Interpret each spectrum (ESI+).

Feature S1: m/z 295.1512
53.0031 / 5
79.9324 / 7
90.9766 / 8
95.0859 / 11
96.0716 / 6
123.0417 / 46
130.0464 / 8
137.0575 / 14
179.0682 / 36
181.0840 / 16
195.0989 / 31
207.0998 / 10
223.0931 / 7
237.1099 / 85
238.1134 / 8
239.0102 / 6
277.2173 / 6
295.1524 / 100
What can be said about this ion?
C14H24NaO5+; most likely C14H24O5 as [M+Na]+. No structure assigned. Confidence 0.80. Retention time: 6.9 min.
Ranked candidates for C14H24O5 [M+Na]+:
- CC(CC1COC(C)(C)O1)C1OC(C)(C)OC1C=O 0.10
- CC=CC1OC(C)(C)OC1C(O)C1COC(C)(C)O1 0.05
- something else 0.85
Peaks:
- 53.0031 = C3HO+
- 95.0859 = C7H11+
- 123.0417 = C5H8NaO2+
- 137.0575 = C6H10NaO2+
- 179.0682 = C8H12NaO3+
- 181.0840 = C8H14NaO3+
- 195.0989 = C9H16NaO3+
- 207.0998 = C10H16NaO3+ (C4H8O2 lost)
- 237.1099 = C11H18NaO4+ (C3H6O lost)
- 295.1524 = C14H24NaO5+ (precursor)

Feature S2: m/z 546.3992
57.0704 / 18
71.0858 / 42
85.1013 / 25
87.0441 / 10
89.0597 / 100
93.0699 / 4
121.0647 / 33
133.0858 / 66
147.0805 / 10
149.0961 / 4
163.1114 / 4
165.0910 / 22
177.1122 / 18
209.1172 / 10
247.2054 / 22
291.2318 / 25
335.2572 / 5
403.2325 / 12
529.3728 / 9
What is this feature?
Tentatively CCCCCCCCCc1ccc(OCCOCCOCCOCCOCCOCCOCCO)cc1 or a related isomer (C29H52O8, [M+NH4]+). Confidence 0.52. Retention time: 6.8 min.
Ranked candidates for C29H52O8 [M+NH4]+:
- CCCCCCCCCc1ccc(OCCOCCOCCOCCOCCOCCOCCO)cc1 0.22
- CCCCCCC(C)(C)c1ccc(OCCOCCOCCOCCOCCOCCOCCO)cc1 0.18
- something else 0.60
Peaks:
- 57.0704 = C4H9+
- 71.0858 = C5H11+
- 85.1013 = C6H13+
- 87.0441 = C4H7O2+
- 121.0647 = C8H9O+
- 147.0805 = C10H11O+
- 149.0961 = C10H13O+
- 165.0910 = C10H13O2+
- 209.1172 = C12H17O3+
- 247.2054 = C17H27O+
- 291.2318 = C19H31O2+
- 403.2325 = C20H35O8+
- 529.3728 = C29H53O8+ (NH3 lost)

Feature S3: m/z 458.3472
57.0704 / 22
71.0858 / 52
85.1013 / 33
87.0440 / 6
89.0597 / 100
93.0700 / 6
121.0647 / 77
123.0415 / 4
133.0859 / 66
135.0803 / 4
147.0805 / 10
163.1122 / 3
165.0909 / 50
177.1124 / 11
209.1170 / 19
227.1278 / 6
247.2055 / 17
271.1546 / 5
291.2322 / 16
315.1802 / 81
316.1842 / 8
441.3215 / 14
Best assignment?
Tentatively CCCCCCCCCc1ccc(OCCOCCOCCOCCOCCO)cc1 or a related isomer (C25H44O6, [M+NH4]+). Confidence 0.51. Retention time: 6.9 min.
Ranked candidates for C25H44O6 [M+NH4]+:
- CCCCCCC(C)(C)c1ccc(OCCOCCOCCOCCOCCO)cc1 0.28
- CCCCCCCCCc1ccc(OCCOCCOCCOCCOCCO)cc1 0.14
- something else 0.58
Peaks:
- 57.0704 = C4H9+
- 71.0858 = C5H11+
- 85.1013 = C6H13+
- 87.0440 = C4H7O2+
- 93.0700 = C7H9+
- 121.0647 = C8H9O+
- 147.0805 = C10H11O+
- 165.0909 = C10H13O2+
- 209.1170 = C12H17O3+
- 227.1278 = C12H19O4+
- 247.2055 = C17H27O+
- 271.1546 = C14H23O5+
- 315.1802 = C16H27O6+
- 441.3215 = C25H45O6+ (NH3 lost)

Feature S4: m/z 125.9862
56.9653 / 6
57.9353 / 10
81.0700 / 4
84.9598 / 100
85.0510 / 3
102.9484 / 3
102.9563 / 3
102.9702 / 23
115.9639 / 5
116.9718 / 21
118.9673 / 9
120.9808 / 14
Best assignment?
Reads as inorganic or metal-containing ion. Confidence 0.80. Retention time: 7.3 min.

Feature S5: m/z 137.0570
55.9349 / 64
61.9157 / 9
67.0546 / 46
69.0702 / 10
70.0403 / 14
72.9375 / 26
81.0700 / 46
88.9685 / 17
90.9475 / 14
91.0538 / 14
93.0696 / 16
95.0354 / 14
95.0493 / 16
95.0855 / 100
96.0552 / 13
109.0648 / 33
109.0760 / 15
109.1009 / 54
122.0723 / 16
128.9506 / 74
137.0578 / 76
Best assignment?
Best ion formula, uncertain: C6H10NaO2+. May be an in-source fragment. Retention time: 7.4 min.

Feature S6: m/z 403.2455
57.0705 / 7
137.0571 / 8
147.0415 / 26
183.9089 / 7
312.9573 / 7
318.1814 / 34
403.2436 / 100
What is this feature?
Unknown. Retention time: 7.0 min.

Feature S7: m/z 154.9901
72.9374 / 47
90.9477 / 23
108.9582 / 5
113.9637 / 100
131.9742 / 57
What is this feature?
Reads as inorganic or metal-containing ion. Confidence 0.80. Retention time: 7.3 min.

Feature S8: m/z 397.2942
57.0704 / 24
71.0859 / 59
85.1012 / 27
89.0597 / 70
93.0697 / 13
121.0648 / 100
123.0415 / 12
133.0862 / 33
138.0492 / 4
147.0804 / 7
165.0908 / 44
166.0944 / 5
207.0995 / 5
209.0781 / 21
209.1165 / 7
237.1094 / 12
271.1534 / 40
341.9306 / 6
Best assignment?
Tentatively nonoxynol 4, CCCCCCCCCc1ccc(OCCOCCOCCOCCO)cc1 or a related isomer (C23H40O5, [M+H]+). Confidence 0.51. Retention time: 6.9 min.
Ranked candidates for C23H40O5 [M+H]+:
- CCCCCCC(C)(C)c1ccc(OCCOCCOCCOCCO)cc1 0.17
- nonoxynol 4, CCCCCCCCCc1ccc(OCCOCCOCCOCCO)cc1 0.15
- something else 0.68
Peaks:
- 57.0704 = C4H9+
- 71.0859 = C5H11+
- 85.1012 = C6H13+
- 93.0697 = C7H9+
- 121.0648 = C8H9O+
- 147.0804 = C10H11O+
- 165.0908 = C10H13O2+
- 209.1165 = C12H17O3+
- 271.1534 = C14H23O5+

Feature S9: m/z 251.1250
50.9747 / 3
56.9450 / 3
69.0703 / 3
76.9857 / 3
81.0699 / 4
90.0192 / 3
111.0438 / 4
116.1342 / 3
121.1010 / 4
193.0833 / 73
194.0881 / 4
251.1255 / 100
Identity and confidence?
C12H20NaO4+; most likely C12H20O4 as [M+Na]+. No structure assigned. Confidence 0.79. Retention time: 6.9 min.
Peaks:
- 69.0703 = C5H9+
- 81.0699 = C6H9+
- 111.0438 = C6H7O2+
- 121.1010 = C9H13+
- 193.0833 = C9H14NaO3+ (C3H6O lost)
- 251.1255 = C12H20NaO4+ (precursor)

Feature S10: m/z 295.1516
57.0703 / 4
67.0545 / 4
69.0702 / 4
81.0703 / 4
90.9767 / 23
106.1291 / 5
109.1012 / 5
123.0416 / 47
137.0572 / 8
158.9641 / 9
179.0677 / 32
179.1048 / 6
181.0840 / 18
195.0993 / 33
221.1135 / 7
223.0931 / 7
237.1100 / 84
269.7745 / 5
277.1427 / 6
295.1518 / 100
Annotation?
Best ion formula, uncertain: C14H24NaO5+. Confidence 0.58. Retention time: 7.4 min.
Peaks:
- 57.0703 = C4H9+
- 67.0545 = C5H7+
- 69.0702 = C5H9+
- 81.0703 = C6H9+
- 109.1012 = C8H13+
- 123.0416 = C5H8NaO2+
- 137.0572 = C6H10NaO2+
- 179.0677 = C8H12NaO3+
- 179.1048 = C9H16NaO2+
- 181.0840 = C8H14NaO3+
- 195.0993 = C9H16NaO3+
- 237.1100 = C11H18NaO4+ (C3H6O lost)
- 295.1518 = C14H24NaO5+ (precursor)

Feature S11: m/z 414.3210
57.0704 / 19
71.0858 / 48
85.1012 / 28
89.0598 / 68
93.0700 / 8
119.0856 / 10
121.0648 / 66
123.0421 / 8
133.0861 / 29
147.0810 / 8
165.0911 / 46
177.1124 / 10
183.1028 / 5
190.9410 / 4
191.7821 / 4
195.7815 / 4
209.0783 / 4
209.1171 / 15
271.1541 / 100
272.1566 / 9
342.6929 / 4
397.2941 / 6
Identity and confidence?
Tentatively nonoxynol 4, CCCCCCCCCc1ccc(OCCOCCOCCOCCO)cc1 or a related isomer (C23H40O5, [M+NH4]+). Confidence 0.51. Retention time: 6.9 min.
Ranked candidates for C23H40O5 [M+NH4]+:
- CCCCCCC(C)(C)c1ccc(OCCOCCOCCOCCO)cc1 0.30
- nonoxynol 4, CCCCCCCCCc1ccc(OCCOCCOCCOCCO)cc1 0.19
- something else 0.51
Peaks:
- 57.0704 = C4H9+
- 71.0858 = C5H11+
- 85.1012 = C6H13+
- 93.0700 = C7H9+
- 119.0856 = C9H11+
- 121.0648 = C8H9O+
- 147.0810 = C10H11O+
- 165.0911 = C10H13O2+
- 209.1171 = C12H17O3+
- 271.1541 = C14H23O5+
- 397.2941 = C23H41O5+ (NH3 lost)

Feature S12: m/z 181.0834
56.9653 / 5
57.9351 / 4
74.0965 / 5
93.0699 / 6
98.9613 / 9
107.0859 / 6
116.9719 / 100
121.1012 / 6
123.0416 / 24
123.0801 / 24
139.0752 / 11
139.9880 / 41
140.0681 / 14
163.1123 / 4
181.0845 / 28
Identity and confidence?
Best ion formula, uncertain: C8H14NaO3+. May be an in-source fragment. Some main peaks are unassigned, so the spectrum may be mixed. Retention time: 7.4 min.

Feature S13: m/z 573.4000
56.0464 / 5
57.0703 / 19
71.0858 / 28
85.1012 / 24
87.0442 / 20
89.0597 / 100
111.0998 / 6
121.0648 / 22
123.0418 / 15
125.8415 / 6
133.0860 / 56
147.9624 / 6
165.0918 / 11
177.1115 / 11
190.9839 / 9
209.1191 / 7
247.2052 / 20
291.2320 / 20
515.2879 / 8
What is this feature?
Tentatively CCCCCCCCCc1ccc(OCCOCCOCCOCCOCCOCCOCCOCCO)cc1 or a related isomer (C31H56O9, [M+H]+). Confidence 0.53. Retention time: 6.9 min.
Ranked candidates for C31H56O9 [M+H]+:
- CCCCCCCCCc1ccc(OCCOCCOCCOCCOCCOCCOCCOCCO)cc1 0.36
- CCCCCCC(C)(C)c1ccc(OCCOCCOCCOCCOCCOCCOCCOCCO)cc1 0.04
- CCCCC(CCCC)c1ccc(OCCOCCOCCOCCOCCOCCOCCOCCO)cc1 0.03
- something else 0.57
Peaks:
- 57.0703 = C4H9+
- 71.0858 = C5H11+
- 85.1012 = C6H13+
- 87.0442 = C4H7O2+
- 121.0648 = C8H9O+
- 165.0918 = C10H13O2+
- 247.2052 = C17H27O+
- 291.2320 = C19H31O2+

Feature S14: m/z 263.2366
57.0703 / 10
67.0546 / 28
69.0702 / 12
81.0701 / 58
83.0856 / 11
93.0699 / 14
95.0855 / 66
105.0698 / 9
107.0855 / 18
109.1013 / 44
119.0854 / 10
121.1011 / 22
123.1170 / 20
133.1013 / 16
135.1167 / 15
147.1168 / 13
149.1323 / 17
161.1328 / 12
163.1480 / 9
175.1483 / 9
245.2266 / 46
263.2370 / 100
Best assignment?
The ion is C18H31O+. Class: Fatty Acyls. Confidence 1.00. Retention time: 7.0 min.
Peaks:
- 57.0703 = C4H9+
- 67.0546 = C5H7+
- 69.0702 = C5H9+
- 81.0701 = C6H9+
- 83.0856 = C6H11+
- 93.0699 = C7H9+
- 95.0855 = C7H11+
- 105.0698 = C8H9+
- 107.0855 = C8H11+
- 109.1013 = C8H13+
- 119.0854 = C9H11+
- 121.1011 = C9H13+
- 123.1170 = C9H15+
- 133.1013 = C10H13+
- 135.1167 = C10H15+
- 147.1168 = C11H15+
- 149.1323 = C11H17+
- 161.1328 = C12H17+
- 163.1480 = C12H19+
- 175.1483 = C13H19+ (C5H12O lost)
- 245.2266 = C18H29+ (H2O lost)
- 263.2370 = C18H31O+ (precursor)

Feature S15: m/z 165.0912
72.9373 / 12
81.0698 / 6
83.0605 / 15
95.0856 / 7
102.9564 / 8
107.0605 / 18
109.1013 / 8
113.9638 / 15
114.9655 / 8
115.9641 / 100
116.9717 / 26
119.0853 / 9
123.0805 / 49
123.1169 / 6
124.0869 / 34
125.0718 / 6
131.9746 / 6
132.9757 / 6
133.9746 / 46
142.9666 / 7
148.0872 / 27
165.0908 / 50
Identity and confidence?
C10H13O2+; most likely C10H12O2 as [M+H]+. No structure assigned. Some main peaks are unassigned, so the spectrum may be mixed. Retention time: 7.3 min.

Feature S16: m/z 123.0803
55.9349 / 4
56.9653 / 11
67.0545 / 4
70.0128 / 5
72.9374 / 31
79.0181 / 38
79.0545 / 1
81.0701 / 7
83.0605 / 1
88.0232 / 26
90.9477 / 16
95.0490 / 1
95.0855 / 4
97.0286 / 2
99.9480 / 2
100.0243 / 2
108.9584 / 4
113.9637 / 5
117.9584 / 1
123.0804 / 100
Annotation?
C8H11O+; most likely C8H10O as [M+H]+. No structure assigned. Retention time: 7.3 min.

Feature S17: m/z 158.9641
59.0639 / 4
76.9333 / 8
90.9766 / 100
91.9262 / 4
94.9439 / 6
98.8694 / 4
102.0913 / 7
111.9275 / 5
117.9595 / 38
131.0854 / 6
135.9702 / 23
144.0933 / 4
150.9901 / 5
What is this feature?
Reads as inorganic or metal-containing ion. Confidence 0.80. Retention time: 7.3 min.

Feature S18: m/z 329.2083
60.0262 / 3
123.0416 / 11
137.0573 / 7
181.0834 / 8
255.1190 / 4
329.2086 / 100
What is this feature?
Best ion formula, uncertain: C19H30NaO3+. Confidence 0.62. Retention time: 7.1 min.
Ranked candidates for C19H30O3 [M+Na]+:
- Dodecyl 4-hydroxybenzoate, CCCCCCCCCCCCOC(=O)c1ccc(O)cc1 0.37
- undecyl 4-methoxybenzoate, CCCCCCCCCCCOC(=O)c1ccc(OC)cc1 0.04
- something else 0.59
Peaks:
- 123.0416 = C5H8NaO2+
- 137.0573 = C6H10NaO2+
- 181.0834 = C8H14NaO3+
- 329.2086 = C19H30NaO3+ (precursor)

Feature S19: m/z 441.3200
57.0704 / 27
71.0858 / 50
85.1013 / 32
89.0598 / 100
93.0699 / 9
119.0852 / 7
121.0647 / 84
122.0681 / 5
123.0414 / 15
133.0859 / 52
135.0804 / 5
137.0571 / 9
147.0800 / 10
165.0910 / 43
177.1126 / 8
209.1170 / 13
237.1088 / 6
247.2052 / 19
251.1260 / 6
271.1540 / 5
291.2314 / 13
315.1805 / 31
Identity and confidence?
Tentatively CCCCCCC(C)(C)c1ccc(OCCOCCOCCOCCOCCO)cc1 or a related isomer (C25H44O6, [M+H]+). Confidence 0.51. Retention time: 6.9 min.
Ranked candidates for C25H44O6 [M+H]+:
- CCCCCCC(C)(C)c1ccc(OCCOCCOCCOCCOCCO)cc1 0.18
- CCCCCCCCCc1ccc(OCCOCCOCCOCCOCCO)cc1 0.13
- something else 0.69
Peaks:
- 57.0704 = C4H9+
- 71.0858 = C5H11+
- 85.1013 = C6H13+
- 93.0699 = C7H9+
- 119.0852 = C9H11+
- 121.0647 = C8H9O+
- 135.0804 = C9H11O+
- 147.0800 = C10H11O+
- 165.0910 = C10H13O2+
- 209.1170 = C12H17O3+
- 247.2052 = C17H27O+
- 271.1540 = C14H23O5+
- 291.2314 = C19H31O2+
- 315.1805 = C16H27O6+

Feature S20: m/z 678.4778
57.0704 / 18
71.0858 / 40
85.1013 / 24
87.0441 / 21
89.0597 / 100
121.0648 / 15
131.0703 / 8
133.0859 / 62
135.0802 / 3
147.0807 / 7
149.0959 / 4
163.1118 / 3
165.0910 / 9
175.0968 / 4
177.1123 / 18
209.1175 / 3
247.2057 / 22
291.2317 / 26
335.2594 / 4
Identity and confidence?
Tentatively CCCCCCCCCc1ccc(OCCOCCOCCOCCOCCOCCOCCOCCOCCOCCO)cc1 or a related isomer (C35H64O11, [M+NH4]+). Confidence 0.52. Retention time: 6.8 min.
Ranked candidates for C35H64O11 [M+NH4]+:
- CCCCCCCCCc1ccc(OCCOCCOCCOCCOCCOCCOCCOCCOCCOCCO)cc1 0.18
- CCCCCCC(C)(C)c1ccc(OCCOCCOCCOCCOCCOCCOCCOCCOCCOCCO)cc1 0.14
- CC(C)CC(C)CC(C)c1ccc(OCCOCCOCCOCCOCCOCCOCCOCCOCCOCCO)cc1 0.06
- something else 0.62
Peaks:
- 57.0704 = C4H9+
- 71.0858 = C5H11+
- 85.1013 = C6H13+
- 87.0441 = C4H7O2+
- 89.0597 = C4H9O2+
- 121.0648 = C8H9O+
- 131.0703 = C6H11O3+
- 133.0859 = C6H13O3+
- 147.0807 = C10H11O+
- 149.0959 = C10H13O+
- 165.0910 = C10H13O2+
- 177.1123 = C8H17O4+
- 247.2057 = C17H27O+
- 291.2317 = C19H31O2+

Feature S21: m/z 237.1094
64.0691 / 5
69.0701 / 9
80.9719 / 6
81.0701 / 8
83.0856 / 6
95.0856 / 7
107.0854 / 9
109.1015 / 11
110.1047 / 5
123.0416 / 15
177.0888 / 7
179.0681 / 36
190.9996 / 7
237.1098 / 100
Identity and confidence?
Best ion formula, uncertain: C11H18NaO4+. Confidence 0.70. Retention time: 7.0 min.
Ranked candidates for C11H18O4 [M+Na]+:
- diethyl 2-[(E)-but-2-en-2-yl]propanedioate, CC=C(C)C(C(=O)OCC)C(=O)OCC 0.09
- CCC1OC(C)(C)OC2CC(=O)OC12C (in silico) 0.04
- something else 0.87
Peaks:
- 69.0701 = C5H9+
- 81.0701 = C6H9+
- 83.0856 = C6H11+
- 95.0856 = C7H11+
- 107.0854 = C8H11+
- 109.1015 = C8H13+
- 123.0416 = C5H8NaO2+
- 177.0888 = C9H14NaO2+ (C2H4O2 lost)
- 179.0681 = C8H12NaO3+ (C3H6O lost)
- 237.1098 = C11H18NaO4+ (precursor)

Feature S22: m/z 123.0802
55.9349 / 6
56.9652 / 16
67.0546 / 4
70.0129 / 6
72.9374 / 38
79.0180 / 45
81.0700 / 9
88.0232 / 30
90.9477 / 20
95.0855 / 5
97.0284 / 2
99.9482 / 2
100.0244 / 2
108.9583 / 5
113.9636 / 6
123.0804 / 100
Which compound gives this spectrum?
The ion is C8H11O+. May be an in-source fragment. Retention time: 6.8 min.

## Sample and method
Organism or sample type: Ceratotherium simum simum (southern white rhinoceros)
Instrument: Q Exactive
Study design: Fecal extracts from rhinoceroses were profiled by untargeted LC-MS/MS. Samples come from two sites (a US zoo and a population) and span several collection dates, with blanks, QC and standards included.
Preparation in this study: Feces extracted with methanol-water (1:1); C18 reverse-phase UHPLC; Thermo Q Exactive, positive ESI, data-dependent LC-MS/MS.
Sample: material: feces; sex: female; setting: zoo; method: C18 reverse phase, positive ESI, Q Exactive; latitude and longitude as deposited: 32.88 N, 117.23 W; extract: methanol-water (1:1); health: healthy
Study: SD Zoo - Rhino fecal samples 2019
